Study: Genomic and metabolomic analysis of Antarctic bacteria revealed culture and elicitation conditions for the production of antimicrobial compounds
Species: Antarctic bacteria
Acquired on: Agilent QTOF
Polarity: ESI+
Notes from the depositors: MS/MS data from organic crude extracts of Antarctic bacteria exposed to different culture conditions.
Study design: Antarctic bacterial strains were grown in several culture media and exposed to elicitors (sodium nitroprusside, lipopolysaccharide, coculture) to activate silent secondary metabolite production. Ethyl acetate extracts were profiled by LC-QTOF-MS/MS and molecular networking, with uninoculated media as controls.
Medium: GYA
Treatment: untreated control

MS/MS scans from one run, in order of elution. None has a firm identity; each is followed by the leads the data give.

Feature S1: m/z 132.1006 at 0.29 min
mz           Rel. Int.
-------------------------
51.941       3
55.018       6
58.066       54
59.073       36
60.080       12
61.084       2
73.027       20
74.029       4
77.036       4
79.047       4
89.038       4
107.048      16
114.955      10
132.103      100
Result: Precursor loses C3H9N to 73.027. Small ions: 73.027 C3H5O2+, 60.080 C3H10N+, 58.066 C3H8N+. Tentative formulas, best first: C6H14NO2+ (50% of fragment height).

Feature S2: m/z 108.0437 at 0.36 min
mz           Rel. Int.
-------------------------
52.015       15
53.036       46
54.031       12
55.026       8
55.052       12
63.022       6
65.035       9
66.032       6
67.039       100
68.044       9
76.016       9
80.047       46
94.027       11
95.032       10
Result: The ion is C6H6NO+. A better scan would help confirm this. Much of the strong signal is not assigned to this ion.

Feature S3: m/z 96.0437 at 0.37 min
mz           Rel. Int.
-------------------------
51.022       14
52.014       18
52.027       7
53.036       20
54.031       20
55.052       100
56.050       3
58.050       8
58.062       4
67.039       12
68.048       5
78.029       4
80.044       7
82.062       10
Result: Tentative composition C5H6NO+. Much of the strong signal is not assigned to this ion.

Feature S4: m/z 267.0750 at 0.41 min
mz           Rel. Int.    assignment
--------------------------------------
86.973       6
165.119      3
176.036      5
183.056      6            C6H12N2NaOS+ (loss of C4H4O2)
203.063      100          C9H12N2NaS+ (loss of CH2O2 + H2O)
204.062      11           C9H11NNaO3+ (loss of CH5NS)
205.074      5
251.119      4
252.047      3
Result: Tentative composition C10H16N2NaO3S+. A better scan would help confirm this.
Chance of each structure for C10H16N2O3S [M+Na]+: 26% Cyclo(L-Pro-OMet), C[S+]([O-])CCC1NC(=O)C2CCCN2C1=O | 74% not listed

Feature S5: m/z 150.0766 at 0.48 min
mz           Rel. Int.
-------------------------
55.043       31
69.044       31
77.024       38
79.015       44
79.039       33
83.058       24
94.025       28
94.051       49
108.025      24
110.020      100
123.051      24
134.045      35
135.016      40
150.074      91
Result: Small ions: 69.044 C3H5N2+.

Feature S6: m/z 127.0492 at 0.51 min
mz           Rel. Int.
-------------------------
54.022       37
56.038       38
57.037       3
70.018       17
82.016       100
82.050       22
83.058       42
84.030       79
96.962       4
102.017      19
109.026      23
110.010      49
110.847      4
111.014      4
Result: Likely formula C5H6N2O2 ([M+H]+, ion C5H7N2O2+).
Chance of each structure for C5H6N2O2 [M+H]+: 19% 1-Imidazoleacetic acid, O=C(O)Cn1ccnc1 | 81% not listed

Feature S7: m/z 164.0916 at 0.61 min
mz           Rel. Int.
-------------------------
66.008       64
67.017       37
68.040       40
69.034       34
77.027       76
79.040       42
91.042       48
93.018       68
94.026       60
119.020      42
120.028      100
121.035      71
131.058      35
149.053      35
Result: The ion is C7H10N5+. A better scan would help confirm this. Much of the strong signal is not assigned to this ion.

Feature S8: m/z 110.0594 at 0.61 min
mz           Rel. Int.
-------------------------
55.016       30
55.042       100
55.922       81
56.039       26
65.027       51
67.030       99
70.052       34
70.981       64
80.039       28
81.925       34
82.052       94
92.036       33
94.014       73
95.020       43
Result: The ion is C6H8NO+. A better scan would help confirm this.

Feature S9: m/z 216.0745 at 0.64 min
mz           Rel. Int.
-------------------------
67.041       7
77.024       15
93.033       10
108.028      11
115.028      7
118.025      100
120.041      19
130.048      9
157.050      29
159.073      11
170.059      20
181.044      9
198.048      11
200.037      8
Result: Tentative composition C11H10N3O2+. A better scan would help confirm this. Much of the strong signal is not assigned to this ion.

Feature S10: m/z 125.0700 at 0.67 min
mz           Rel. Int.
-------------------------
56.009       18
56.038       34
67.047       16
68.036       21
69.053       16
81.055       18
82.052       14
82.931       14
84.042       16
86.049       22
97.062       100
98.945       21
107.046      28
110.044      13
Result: The ion is C6H9N2O+. A better scan would help confirm this.

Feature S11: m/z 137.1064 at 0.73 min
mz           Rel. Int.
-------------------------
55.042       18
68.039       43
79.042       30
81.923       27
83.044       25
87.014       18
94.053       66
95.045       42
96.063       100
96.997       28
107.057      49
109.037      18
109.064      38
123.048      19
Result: Tentative composition C8H13N2+.

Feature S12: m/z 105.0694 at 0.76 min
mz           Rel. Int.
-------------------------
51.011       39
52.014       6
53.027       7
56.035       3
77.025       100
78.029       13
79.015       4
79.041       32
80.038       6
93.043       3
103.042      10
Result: Tentative composition C8H9+. A better scan would help confirm this. Much of the strong signal is not assigned to this ion.

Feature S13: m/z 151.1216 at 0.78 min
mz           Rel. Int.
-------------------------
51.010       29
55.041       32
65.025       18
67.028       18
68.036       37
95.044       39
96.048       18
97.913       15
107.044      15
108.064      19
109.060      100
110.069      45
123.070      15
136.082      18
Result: Tentative composition C9H15N2+. A better scan would help confirm this. Much of the strong signal is not assigned to this ion.

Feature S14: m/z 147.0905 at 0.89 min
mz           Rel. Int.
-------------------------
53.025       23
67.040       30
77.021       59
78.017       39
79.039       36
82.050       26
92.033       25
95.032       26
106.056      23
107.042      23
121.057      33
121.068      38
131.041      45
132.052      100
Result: Tentative composition C9H11N2+. A better scan would help confirm this. Much of the strong signal is not assigned to this ion.

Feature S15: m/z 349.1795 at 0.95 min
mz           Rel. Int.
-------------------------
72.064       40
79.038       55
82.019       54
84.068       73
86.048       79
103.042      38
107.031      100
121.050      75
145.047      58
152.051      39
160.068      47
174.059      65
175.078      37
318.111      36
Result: Tentative composition C14H30NaO8+. Another ion of the same compound would help confirm this. Much of the strong signal is not assigned to this ion.

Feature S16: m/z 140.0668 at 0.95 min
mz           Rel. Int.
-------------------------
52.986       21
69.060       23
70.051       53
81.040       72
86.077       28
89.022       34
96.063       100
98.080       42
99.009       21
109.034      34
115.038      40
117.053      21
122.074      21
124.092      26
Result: Tentative composition C5H11NNaO2+. A better scan would help confirm this. Much of the strong signal is not assigned to this ion.

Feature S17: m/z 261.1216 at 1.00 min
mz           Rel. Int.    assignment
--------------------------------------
55.042       32
70.052       37
91.042       39
96.030       12
107.035      100
109.063      12           C7H9O+
119.035      14
121.046      16
133.072      12
136.059      29
137.051      14
154.062      19
180.061      18
201.079      13
Result: [M+H]+ of C14H16N2O3; a weak lead is cyclo(tyrosyl-prolyl), O=C1NC(Cc2ccc(O)cc2)C(=O)N2CCCC12 or something close to it. A better scan would help confirm this.
Chance of each structure for C14H16N2O3 [M+H]+: 52% cyclo(tyrosyl-prolyl), O=C1NC(Cc2ccc(O)cc2)C(=O)N2CCCC12 | 48% not listed

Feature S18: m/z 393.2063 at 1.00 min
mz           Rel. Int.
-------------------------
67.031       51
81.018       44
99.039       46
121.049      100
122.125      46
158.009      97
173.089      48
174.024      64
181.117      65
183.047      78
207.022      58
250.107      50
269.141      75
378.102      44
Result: The ion is C16H34NaO9+. Another ion of the same compound would help confirm this. Much of the strong signal is not assigned to this ion.

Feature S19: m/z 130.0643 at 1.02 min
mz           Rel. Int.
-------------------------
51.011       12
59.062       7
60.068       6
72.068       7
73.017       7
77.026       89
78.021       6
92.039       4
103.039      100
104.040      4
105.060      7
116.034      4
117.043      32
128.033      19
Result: The ion is C9H8N+. A better scan would help confirm this.

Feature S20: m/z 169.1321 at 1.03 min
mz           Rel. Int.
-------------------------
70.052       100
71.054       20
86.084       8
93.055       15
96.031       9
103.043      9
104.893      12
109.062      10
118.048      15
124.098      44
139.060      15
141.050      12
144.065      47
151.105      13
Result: The ion is C9H17N2O+. A better scan would help confirm this. Much of the strong signal is not assigned to this ion.

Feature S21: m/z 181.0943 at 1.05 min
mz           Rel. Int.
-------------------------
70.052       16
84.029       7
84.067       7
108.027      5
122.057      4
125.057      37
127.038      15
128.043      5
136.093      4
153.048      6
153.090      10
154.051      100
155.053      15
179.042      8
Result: Tentative composition C7H14N2NaO2+. Another ion of the same compound would help confirm this.

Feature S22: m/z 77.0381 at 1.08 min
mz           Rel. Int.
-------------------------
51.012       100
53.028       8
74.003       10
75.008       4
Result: Tentative composition C6H5+. May be an in-source fragment. Much of the strong signal is not assigned to this ion.

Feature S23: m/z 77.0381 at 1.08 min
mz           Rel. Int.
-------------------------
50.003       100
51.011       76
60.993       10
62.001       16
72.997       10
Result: Tentative composition C6H5+. May be an in-source fragment. Much of the strong signal is not assigned to this ion.

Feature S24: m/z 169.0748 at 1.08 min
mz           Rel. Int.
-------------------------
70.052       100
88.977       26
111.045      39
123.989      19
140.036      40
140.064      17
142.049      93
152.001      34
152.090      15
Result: The ion is C11H9N2+. A better scan would help confirm this.

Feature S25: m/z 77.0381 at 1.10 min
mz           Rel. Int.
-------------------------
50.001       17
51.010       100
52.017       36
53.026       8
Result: Tentative composition C6H5+. May be an in-source fragment. Much of the strong signal is not assigned to this ion.

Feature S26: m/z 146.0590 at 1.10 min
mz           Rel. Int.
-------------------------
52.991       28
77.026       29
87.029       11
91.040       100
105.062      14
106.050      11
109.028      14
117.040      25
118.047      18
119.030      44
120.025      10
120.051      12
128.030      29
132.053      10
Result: Tentative composition C9H8NO+. A better scan would help confirm this.

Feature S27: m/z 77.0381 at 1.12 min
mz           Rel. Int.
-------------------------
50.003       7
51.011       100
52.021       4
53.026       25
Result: Tentative composition C6H5+. A better scan would help confirm this. Much of the strong signal is not assigned to this ion.

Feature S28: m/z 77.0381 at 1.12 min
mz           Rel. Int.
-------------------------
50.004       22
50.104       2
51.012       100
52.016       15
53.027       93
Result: Tentative composition C6H5+. A better scan would help confirm this. Much of the strong signal is not assigned to this ion.

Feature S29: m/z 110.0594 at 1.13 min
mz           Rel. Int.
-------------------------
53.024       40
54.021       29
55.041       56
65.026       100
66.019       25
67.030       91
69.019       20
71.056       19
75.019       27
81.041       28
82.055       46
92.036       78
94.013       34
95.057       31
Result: The ion is C6H8NO+. A better scan would help confirm this.
